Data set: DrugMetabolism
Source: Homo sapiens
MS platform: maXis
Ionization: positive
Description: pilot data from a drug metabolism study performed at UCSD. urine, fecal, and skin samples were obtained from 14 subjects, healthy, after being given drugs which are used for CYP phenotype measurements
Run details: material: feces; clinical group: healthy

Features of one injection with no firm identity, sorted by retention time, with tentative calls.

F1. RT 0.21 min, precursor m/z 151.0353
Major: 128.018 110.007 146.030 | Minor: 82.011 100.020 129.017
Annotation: Probably not a sample metabolite as such: magnesium adduct ion, MgC5H7N2O2+. Confidence 0.56.

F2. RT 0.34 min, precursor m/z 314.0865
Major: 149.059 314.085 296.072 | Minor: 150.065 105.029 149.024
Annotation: Precursor loses H2O to 296.072. Formula candidates: C11H17NNaO8+, score 0.13. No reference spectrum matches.

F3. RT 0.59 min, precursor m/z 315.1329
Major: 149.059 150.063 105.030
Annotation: Formula candidates: C17H19N2O4+, score 0.65. If right, neutral C17H18N2O4, [M+H]+. Under C17H19N2O4+: assigned ions: 149.059 C9H9O2+, 105.030 C2H5N2O3+. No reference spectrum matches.

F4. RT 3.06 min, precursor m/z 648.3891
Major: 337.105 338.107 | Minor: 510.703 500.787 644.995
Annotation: Formula candidates: C39H54NO7+, score 0.10. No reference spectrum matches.

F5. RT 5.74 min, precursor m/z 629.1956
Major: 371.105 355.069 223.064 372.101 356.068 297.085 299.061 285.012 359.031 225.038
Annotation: Tentative composition C27H34NO16+. What was isolated is the M+1 isotope of that ion. Confidence 0.54.

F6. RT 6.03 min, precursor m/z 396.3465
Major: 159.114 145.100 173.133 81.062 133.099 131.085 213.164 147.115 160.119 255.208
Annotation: Tentative composition C24H46NO3+. Confidence 0.53.
Peak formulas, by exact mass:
131.085 C10H11+
133.099 C10H13+
145.100 C11H13+
147.115 C11H15+
159.114 C12H15+
173.133 C13H17+
213.164 C16H21+
